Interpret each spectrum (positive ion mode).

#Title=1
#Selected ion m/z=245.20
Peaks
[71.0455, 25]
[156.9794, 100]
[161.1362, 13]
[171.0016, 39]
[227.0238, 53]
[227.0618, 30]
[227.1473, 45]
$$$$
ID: Likely inorganic or metal-containing ion. A better scan would help confirm this. Retention time: 8.6 min.

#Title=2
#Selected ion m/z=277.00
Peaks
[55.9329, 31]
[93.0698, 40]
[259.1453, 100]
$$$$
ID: Likely inorganic or metal-containing ion. A better scan would help confirm this. Retention time: 8.7 min.

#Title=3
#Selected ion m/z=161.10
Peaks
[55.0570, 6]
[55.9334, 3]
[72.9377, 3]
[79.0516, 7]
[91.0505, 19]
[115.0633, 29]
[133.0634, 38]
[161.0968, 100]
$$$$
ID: Likely inorganic or metal-containing ion. A better scan would help confirm this. Retention time: 8.7 min.

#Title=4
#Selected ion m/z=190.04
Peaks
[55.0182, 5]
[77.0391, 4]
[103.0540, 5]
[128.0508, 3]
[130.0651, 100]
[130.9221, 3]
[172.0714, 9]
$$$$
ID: Likely inorganic or metal-containing ion. A better scan would help confirm this. Retention time: 8.6 min.

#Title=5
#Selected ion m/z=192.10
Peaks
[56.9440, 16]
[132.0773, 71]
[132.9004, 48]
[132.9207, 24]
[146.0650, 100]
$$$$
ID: Likely inorganic or metal-containing ion. A better scan would help confirm this. Retention time: 8.6 min.

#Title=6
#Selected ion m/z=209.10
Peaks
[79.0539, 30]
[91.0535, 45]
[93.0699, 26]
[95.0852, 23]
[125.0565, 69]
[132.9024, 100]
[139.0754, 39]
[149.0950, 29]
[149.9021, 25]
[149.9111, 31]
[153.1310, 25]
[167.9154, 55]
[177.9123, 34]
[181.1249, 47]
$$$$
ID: Likely inorganic or metal-containing ion. A better scan would help confirm this. Retention time: 8.6 min.

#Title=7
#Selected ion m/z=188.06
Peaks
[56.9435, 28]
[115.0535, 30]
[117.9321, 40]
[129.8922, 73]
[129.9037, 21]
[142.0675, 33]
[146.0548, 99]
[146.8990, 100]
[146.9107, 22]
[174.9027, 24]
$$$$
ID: Likely inorganic or metal-containing ion. A better scan would help confirm this. Retention time: 8.6 min.

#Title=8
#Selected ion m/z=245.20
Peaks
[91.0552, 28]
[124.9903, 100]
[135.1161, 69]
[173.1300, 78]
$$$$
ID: Likely inorganic or metal-containing ion. A better scan would help confirm this. Retention time: 8.7 min.

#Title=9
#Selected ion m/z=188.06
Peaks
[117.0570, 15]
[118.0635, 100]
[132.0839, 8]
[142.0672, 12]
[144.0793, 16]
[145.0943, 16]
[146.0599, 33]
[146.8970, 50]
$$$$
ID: Likely inorganic or metal-containing ion. A better scan would help confirm this. Retention time: 8.6 min.

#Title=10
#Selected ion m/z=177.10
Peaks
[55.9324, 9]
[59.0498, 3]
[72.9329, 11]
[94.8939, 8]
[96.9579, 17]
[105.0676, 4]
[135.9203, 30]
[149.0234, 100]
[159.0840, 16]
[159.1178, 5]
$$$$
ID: Likely inorganic or metal-containing ion. A better scan would help confirm this. Retention time: 8.7 min.

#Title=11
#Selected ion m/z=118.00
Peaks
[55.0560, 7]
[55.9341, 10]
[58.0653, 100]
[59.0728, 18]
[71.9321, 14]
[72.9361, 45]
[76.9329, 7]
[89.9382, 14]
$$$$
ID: Likely inorganic or metal-containing ion. Retention time: 8.6 min.

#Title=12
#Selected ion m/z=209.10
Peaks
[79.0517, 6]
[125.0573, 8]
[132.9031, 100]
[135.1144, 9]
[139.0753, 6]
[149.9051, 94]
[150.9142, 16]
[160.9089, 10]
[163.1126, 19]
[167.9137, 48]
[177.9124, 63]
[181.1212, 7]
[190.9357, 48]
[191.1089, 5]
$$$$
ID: Likely inorganic or metal-containing ion. Retention time: 8.7 min.

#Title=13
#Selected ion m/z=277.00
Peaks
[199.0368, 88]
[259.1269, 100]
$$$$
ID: Likely inorganic or metal-containing ion. A better scan would help confirm this. Retention time: 8.6 min.

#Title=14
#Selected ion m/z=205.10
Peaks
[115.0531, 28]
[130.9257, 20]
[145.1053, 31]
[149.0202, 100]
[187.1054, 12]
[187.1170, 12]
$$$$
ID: Likely inorganic or metal-containing ion. A better scan would help confirm this. Retention time: 8.7 min.

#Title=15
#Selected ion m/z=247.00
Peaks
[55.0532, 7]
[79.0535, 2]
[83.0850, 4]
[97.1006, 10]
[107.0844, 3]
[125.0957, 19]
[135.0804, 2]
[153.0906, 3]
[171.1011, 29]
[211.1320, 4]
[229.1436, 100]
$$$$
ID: Likely inorganic or metal-containing ion. A better scan would help confirm this. Retention time: 8.7 min.

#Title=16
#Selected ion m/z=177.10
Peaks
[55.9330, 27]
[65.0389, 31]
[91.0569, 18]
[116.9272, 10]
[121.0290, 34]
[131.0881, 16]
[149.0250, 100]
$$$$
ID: Likely inorganic or metal-containing ion. A better scan would help confirm this. Retention time: 8.6 min.

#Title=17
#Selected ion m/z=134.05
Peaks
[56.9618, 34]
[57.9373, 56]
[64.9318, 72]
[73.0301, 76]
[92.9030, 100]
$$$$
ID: Likely inorganic or metal-containing ion. A better scan would help confirm this. Retention time: 8.6 min.

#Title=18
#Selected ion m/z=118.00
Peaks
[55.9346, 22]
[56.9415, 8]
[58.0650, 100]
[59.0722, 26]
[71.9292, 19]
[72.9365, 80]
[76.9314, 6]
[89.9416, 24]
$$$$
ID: Likely inorganic or metal-containing ion. Retention time: 8.7 min.

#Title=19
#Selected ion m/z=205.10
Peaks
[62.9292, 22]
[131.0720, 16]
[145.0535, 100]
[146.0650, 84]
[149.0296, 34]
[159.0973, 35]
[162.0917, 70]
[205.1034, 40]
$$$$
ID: Likely inorganic or metal-containing ion. A better scan would help confirm this. Retention time: 8.6 min.

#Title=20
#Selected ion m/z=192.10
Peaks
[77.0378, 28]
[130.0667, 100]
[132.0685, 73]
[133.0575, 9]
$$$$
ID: Likely inorganic or metal-containing ion. A better scan would help confirm this. Retention time: 8.6 min.

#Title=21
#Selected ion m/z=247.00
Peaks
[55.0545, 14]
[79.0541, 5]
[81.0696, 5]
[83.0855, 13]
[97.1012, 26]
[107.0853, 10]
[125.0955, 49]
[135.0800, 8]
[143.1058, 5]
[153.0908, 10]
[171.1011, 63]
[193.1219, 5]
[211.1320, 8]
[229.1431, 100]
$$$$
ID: Likely inorganic or metal-containing ion. A better scan would help confirm this. Retention time: 8.6 min.

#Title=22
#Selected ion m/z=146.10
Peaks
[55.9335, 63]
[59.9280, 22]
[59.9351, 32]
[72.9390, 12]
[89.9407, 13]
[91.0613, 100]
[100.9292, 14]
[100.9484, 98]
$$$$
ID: Likely inorganic or metal-containing ion. A better scan would help confirm this. Retention time: 8.6 min.

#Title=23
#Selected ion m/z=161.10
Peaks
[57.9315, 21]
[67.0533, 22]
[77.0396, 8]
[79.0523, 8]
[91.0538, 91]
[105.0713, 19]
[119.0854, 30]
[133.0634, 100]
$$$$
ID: Likely inorganic or metal-containing ion. A better scan would help confirm this. Retention time: 8.6 min.

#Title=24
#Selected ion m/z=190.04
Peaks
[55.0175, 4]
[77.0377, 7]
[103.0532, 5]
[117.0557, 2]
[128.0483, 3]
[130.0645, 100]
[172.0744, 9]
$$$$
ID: Likely inorganic or metal-containing ion. A better scan would help confirm this. Retention time: 8.6 min.

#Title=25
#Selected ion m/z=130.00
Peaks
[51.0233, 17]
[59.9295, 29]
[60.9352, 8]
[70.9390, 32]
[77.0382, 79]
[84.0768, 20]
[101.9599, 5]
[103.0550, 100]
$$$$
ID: Likely inorganic or metal-containing ion. A better scan would help confirm this. Retention time: 8.7 min.

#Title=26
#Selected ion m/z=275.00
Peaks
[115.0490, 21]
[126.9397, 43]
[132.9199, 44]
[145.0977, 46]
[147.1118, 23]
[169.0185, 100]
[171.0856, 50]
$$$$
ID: Likely inorganic or metal-containing ion. A better scan would help confirm this. Retention time: 8.7 min.

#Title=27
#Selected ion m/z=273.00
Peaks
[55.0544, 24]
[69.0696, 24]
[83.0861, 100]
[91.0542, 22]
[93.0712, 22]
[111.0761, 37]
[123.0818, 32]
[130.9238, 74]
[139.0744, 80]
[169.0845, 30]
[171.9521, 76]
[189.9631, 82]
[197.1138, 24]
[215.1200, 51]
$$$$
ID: Likely inorganic or metal-containing ion. A better scan would help confirm this. The spectrum may be mixed. Retention time: 8.6 min.

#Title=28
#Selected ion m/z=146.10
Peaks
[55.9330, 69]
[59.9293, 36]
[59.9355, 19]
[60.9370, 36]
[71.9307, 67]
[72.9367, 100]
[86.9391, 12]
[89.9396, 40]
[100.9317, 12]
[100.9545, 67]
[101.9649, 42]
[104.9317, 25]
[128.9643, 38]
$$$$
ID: Likely inorganic or metal-containing ion. Retention time: 8.7 min.

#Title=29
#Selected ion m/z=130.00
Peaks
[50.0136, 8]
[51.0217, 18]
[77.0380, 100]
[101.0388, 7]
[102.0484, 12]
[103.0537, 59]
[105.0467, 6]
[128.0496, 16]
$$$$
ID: Likely inorganic or metal-containing ion. A better scan would help confirm this. Retention time: 8.6 min.

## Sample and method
Source: Mus musculus
Instrument: ABI Sciex 5600 TripleTOF
Material: serum
Genotype: Ahr heterozygous (Ahr+/-)
Treatment: none (chow diet)
This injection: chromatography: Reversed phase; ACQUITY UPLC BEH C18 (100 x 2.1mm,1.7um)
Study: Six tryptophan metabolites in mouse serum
